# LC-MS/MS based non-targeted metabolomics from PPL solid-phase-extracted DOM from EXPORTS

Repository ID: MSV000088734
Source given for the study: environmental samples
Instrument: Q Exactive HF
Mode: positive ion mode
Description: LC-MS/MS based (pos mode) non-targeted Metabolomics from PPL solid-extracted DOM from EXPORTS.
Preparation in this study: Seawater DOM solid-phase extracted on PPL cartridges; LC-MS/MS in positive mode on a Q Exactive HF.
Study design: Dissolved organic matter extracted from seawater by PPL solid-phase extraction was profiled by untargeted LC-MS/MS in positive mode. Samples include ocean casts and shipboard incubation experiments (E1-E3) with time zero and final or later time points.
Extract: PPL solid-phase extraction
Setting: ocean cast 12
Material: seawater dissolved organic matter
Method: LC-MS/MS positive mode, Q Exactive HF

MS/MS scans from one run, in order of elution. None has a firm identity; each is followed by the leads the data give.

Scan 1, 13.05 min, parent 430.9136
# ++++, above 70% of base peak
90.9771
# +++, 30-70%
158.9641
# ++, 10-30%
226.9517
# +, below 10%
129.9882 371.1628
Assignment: Likely salt cluster ion: C6H6O12Na7+.

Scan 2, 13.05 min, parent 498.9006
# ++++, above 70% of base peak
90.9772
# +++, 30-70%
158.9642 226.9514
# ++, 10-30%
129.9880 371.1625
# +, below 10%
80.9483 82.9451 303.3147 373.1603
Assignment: Likely salt cluster ion: C7H3O10F6Na6+.

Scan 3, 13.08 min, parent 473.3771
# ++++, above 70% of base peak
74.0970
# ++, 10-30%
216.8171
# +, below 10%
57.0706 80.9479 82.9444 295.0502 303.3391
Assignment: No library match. Tentative formulas, best first: C26H53N2O3S+ (47% of fragment height). Low-mass fragments fit 74.0970 C4H12N+, 57.0706 C4H9+.

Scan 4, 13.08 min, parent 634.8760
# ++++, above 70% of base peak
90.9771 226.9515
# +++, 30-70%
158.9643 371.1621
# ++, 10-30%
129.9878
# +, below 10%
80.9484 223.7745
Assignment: Likely inorganic or metal-containing ion.

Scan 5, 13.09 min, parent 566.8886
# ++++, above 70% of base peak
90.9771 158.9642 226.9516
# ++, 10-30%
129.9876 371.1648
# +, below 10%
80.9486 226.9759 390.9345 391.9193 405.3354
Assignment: Likely inorganic or metal-containing ion.

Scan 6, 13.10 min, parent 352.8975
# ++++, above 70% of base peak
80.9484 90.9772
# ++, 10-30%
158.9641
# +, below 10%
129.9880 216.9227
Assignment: Likely inorganic or metal-containing ion.

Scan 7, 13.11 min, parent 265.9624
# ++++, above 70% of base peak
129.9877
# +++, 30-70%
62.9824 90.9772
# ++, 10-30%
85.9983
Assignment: Likely inorganic or metal-containing ion.

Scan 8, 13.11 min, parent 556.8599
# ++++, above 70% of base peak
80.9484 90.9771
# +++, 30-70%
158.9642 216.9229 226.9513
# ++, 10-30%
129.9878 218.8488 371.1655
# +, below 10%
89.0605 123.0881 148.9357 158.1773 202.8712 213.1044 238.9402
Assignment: Likely inorganic or metal-containing ion.

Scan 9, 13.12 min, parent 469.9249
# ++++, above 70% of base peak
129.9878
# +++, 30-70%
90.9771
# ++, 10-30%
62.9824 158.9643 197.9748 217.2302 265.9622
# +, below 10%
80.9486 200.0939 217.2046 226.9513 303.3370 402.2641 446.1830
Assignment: Likely inorganic or metal-containing ion.

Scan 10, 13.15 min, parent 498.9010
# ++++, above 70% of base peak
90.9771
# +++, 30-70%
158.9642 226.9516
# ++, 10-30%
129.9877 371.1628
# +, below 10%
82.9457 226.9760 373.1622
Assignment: Likely salt cluster ion: C7H3O10F6Na6+.

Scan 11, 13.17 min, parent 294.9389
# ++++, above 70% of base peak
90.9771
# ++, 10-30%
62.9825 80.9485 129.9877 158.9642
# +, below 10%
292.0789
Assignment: Likely inorganic or metal-containing ion.

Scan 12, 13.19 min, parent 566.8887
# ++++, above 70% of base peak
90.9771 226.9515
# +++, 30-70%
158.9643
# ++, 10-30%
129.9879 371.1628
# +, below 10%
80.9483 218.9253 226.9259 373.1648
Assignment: Likely inorganic or metal-containing ion.

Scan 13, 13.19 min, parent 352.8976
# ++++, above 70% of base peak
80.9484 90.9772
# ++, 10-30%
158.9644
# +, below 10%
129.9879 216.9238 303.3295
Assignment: Likely inorganic or metal-containing ion.

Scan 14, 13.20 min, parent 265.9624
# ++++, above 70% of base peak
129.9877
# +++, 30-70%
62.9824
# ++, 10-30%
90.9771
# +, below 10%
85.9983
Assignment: Likely inorganic or metal-containing ion.

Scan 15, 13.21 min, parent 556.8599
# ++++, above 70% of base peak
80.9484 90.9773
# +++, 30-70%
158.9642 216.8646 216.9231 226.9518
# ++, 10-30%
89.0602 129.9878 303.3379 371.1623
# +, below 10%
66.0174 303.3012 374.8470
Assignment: Likely inorganic or metal-containing ion.

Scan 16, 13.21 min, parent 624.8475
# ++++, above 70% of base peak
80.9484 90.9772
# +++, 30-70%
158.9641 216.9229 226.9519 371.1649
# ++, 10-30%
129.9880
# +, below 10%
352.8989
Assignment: Likely inorganic or metal-containing ion.

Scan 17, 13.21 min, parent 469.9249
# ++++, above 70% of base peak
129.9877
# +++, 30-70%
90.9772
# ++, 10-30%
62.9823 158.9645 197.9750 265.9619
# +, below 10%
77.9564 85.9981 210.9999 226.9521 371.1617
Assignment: Likely inorganic or metal-containing ion.

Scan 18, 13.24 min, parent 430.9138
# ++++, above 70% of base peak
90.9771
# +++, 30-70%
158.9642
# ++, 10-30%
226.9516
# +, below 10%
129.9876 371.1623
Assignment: Likely salt cluster ion: C6H6O12Na7+.

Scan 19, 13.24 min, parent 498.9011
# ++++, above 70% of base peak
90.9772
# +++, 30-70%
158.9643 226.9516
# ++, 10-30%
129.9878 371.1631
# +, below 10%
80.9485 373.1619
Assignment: Likely salt cluster ion: C7H3O10F6Na6+.

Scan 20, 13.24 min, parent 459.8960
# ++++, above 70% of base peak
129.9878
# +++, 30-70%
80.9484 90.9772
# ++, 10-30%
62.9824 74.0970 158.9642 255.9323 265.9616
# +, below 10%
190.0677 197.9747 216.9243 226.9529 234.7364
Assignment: Likely inorganic or metal-containing ion.

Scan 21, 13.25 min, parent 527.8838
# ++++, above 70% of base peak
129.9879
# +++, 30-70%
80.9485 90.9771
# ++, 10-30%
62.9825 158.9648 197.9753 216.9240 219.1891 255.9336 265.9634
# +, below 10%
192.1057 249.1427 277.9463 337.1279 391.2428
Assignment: Likely inorganic or metal-containing ion.

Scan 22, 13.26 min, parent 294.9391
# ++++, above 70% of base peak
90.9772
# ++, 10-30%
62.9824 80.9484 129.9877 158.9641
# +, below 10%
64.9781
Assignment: Likely inorganic or metal-containing ion.

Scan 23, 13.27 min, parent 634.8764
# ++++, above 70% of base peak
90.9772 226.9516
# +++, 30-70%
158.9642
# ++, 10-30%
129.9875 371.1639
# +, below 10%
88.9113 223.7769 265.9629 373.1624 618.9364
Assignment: Likely inorganic or metal-containing ion.

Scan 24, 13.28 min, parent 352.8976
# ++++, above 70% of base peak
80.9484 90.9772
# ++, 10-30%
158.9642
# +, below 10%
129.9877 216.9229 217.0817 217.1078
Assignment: Likely inorganic or metal-containing ion.

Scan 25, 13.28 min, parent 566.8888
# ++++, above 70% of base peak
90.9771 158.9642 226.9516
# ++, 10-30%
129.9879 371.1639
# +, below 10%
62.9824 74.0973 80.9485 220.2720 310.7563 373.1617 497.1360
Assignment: Likely inorganic or metal-containing ion.
